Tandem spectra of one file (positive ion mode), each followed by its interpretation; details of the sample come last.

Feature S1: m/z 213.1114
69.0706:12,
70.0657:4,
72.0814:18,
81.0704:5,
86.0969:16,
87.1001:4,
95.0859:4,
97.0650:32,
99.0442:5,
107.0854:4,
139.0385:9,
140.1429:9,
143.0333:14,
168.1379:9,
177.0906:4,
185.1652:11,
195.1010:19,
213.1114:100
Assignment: Mass differences fit H2O to 195.1010, 2 H2O to 177.0906. Low-mass fragments fit 97.0650 C6H9O+, 72.0814 C4H10N+, 69.0706 C5H9+. No confident formula. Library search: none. Eluted at 20.2 min.

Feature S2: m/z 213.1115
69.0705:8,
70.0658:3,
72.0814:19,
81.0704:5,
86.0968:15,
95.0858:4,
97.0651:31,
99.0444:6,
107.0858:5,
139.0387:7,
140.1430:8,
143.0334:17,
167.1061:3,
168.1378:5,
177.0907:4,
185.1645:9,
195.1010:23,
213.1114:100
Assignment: Mass differences fit H2O to 195.1010, 2 H2O to 177.0907, CH2O2 to 167.1061. Low-mass fragments fit 97.0651 C6H9O+, 72.0814 C4H10N+, 69.0705 C5H9+. No confident formula. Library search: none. Eluted at 20.2 min.

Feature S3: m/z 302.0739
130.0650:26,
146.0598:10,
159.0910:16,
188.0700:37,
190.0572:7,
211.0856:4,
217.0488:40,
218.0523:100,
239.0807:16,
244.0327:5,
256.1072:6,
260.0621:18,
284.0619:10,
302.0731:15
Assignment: Mass differences fit H2O to 284.0619, C2H2O to 260.0621. Composition C16H13O6+; not identified further. The selected precursor is its M+1 isotope peak. Eluted at 20.2 min.

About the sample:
Sample origin: Streptomyces coelicolor
Acquired on: Diones UltiMate 3000
Preparation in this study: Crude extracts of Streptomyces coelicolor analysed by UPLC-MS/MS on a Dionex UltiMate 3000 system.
Study: Streptomyces data August 2019
Tags: Streptomyces
